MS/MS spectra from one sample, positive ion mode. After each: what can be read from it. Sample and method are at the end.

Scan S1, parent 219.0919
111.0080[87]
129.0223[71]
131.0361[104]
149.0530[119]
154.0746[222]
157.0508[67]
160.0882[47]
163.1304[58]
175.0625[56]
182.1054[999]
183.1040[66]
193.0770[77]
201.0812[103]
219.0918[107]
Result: Losses from the precursor: H2O to 201.0812. tR 167 s.

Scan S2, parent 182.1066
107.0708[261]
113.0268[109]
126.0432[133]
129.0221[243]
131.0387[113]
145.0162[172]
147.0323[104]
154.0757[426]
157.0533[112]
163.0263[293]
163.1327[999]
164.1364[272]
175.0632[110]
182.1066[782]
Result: Losses from the precursor: C2H4 to 154.0757, C4H8 to 126.0432. tR 167 s.

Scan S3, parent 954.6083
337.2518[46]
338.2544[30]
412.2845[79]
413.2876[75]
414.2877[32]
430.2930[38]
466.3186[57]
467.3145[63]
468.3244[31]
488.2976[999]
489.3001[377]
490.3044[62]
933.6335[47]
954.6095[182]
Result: Ion formula C52H86N2NaO12+; adduct and structure open. What was isolated is the M+1 isotope of that ion. tR 183 s.

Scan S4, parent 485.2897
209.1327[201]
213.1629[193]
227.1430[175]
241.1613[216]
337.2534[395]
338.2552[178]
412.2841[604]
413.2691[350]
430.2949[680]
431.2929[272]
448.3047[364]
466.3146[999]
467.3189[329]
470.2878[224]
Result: No confident match or formula. tR 183 s.

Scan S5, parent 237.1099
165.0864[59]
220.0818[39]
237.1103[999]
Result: Ion formula C11H18NaO4+; adduct and structure open. Another ion of the same compound would help confirm this. tR 190 s.

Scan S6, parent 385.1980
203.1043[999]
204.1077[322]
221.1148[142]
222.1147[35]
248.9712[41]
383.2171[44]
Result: Unassigned. tR 195 s.

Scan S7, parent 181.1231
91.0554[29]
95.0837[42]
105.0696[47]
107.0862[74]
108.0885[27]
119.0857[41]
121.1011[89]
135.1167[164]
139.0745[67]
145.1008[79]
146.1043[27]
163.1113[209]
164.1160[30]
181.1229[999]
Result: [M+H]+ of C11H16O2, probably Dihydroactinidiolide, CC1(C)CCCC2(C)OC(=O)C=C12. Likely class: Benzofurans. tR 195 s.
Annotated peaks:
105.0696 C8H9+ loss of C3H8O2
107.0862 C8H11+ loss of C3H6O2
119.0857 C9H11+ loss of C2H6O2
121.1011 C9H13+ loss of C2H4O2
135.1167 C10H15+ loss of CH2O2
139.0745 C8H11O2+ loss of C3H6
145.1008 C11H13+ loss of 2 H2O
163.1113 C11H15O+ loss of H2O
181.1229 precursor
Possible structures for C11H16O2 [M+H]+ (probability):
Dihydroactinidiolide, CC1(C)CCCC2(C)OC(=O)C=C12 0.80
not listed 0.20

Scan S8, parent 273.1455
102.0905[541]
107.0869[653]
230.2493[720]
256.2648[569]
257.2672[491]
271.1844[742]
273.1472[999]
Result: Best ion formula, uncertain: C15H22NaO3+. A better scan would help confirm this. Much of the strong signal is not assigned to this ion. tR 196 s.

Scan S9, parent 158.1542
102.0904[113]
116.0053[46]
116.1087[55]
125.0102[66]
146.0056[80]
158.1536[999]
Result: Likely formula C9H19NO ([M+H]+, ion C9H20NO+). tR 198 s.

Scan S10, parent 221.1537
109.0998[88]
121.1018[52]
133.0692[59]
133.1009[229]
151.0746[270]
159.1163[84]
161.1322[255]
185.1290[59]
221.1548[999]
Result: Likely formula C14H20O2 ([M+H]+, ion C14H21O2+). tR 232 s.
Annotated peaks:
121.1018 C9H13+
133.1009 C10H13+ loss of C4H8O2
151.0746 C9H11O2+ loss of C5H10
159.1163 C12H15+ loss of C2H6O2
161.1322 C12H17+ loss of C2H4O2
221.1548 precursor
Possible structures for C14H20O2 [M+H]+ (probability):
C=C1CCCC2(C)CC3OC(=O)CC3CC12 0.21
C=C1CC2(CC3C(CC2C)C3(C)C)OC1=O 0.08
CC1=C2C3OC(=O)CC3CCC2(C)CCC1 0.07
CC1CCC=C2CC3OC(=O)CC3CC21C 0.05
not listed 0.59

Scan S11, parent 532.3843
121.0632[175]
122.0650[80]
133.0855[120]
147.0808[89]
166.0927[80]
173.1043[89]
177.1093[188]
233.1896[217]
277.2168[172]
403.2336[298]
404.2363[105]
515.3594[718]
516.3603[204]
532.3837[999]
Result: [M+NH4]+ of C28H50O8; best candidate, uncertain: CC(C)(C)CC(C)(C)c1ccc(OCCOCCOCCOCCOCCOCCOCCO)cc1. Another ion of the same compound would help confirm this. tR 329 s.
Annotated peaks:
147.0808 C10H11O+
233.1896 C16H25O+
277.2168 C18H29O2+
403.2336 C20H35O8+
515.3594 C28H51O8+ loss of NH3
532.3837 precursor

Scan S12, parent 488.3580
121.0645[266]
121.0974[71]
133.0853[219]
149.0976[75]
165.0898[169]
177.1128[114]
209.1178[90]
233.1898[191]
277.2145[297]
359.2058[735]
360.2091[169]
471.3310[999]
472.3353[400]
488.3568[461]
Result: [M+NH4]+ of C26H46O7, probably CC(C)(C)CC(C)(C)c1ccc(OCCOCCOCCOCCOCCOCCO)cc1. Likely class: Benzene and substituted derivatives. tR 331 s.
Annotated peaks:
121.0645 C8H9O+
209.1178 C12H17O3+
233.1898 C16H25O+
359.2058 C18H31O7+
471.3310 C26H47O7+ loss of NH3
488.3568 precursor
Possible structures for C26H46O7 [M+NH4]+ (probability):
CC(C)(C)CC(C)(C)c1ccc(OCCOCCOCCOCCOCCOCCO)cc1 0.75
not listed 0.25

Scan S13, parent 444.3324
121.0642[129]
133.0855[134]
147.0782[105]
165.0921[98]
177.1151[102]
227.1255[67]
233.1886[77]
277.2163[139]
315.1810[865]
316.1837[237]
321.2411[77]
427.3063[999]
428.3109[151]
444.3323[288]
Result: [M+NH4]+ of C24H42O6, probably CC(C)(C)CC(C)(C)c1ccc(OCCOCCOCCOCCOCCO)cc1. Likely class: Benzene and substituted derivatives. tR 333 s.
Annotated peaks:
121.0642 C8H9O+
177.1151 C11H15NO+•
233.1886 C16H25O+
315.1810 C16H27O6+
427.3063 C24H43O6+ loss of NH3
444.3323 precursor
Possible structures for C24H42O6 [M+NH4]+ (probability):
CC(C)(C)CC(C)(C)c1ccc(OCCOCCOCCOCCOCCO)cc1 0.75
CCCCCC(C)(C)c1ccc(OCCOCCOCCOCCOCCO)cc1 0.05
not listed 0.20

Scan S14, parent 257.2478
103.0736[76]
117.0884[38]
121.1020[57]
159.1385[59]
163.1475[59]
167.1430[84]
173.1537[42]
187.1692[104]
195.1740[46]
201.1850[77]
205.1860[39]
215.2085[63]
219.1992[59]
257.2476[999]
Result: Likely formula C16H32O2 ([M+H]+, ion C16H33O2+). tR 521 s.

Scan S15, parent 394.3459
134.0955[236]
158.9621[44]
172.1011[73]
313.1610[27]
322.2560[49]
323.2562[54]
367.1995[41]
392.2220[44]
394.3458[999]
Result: Ion formula C28H44N+; adduct and structure open. A better scan would help confirm this. tR 660 s.

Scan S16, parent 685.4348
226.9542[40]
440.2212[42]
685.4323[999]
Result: [M+Na]+ of C42H63O4P, probably Tris(2,4-di-tert-butylphenyl)phosphate, CC(C)(C)c1ccc(OP(=O)(Oc2ccc(C(C)(C)C)cc2C(C)(C)C)Oc2ccc(C(C)(C)C)cc2C(C)(C)C)c(C(C)(C)C)c1. Another ion of the same compound would help confirm this. tR 675 s.

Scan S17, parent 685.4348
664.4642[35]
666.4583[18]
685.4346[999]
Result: Best ion formula, uncertain: C42H63NaO4P+. Another ion of the same compound would help confirm this. tR 677 s.

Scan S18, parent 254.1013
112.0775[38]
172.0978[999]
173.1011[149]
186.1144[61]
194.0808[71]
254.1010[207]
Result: Best ion formula, uncertain: C10H17NNaO5+. A better scan would help confirm this. tR 717 s.
Annotated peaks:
172.0978 C8H14NO3+ loss of C2H3NaO2
194.0808 C10H12NO3+ loss of H5NaO2
254.1010 precursor
Possible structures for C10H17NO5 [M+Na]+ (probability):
2-[acetyl(2-acetyloxyethyl)amino]ethyl acetate, CC(=O)OCCN(CCOC(C)=O)C(C)=O 0.21
CC(=O)OC1CN2CCC(O)C2C(O)C1O 0.04
(2-acetamido-3-acetyloxy-2-methylpropyl) acetate, CC(=O)NC(C)(COC(C)=O)COC(C)=O 0.03
not listed 0.72

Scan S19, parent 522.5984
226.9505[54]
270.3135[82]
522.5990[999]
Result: Ion formula C36H76N+; adduct and structure open. A better scan would help confirm this. tR 726 s.

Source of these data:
Species: Cyanobacteria
Mass spectrometer: maXis
Data set: Cyanobacteria Plate 32 33 34
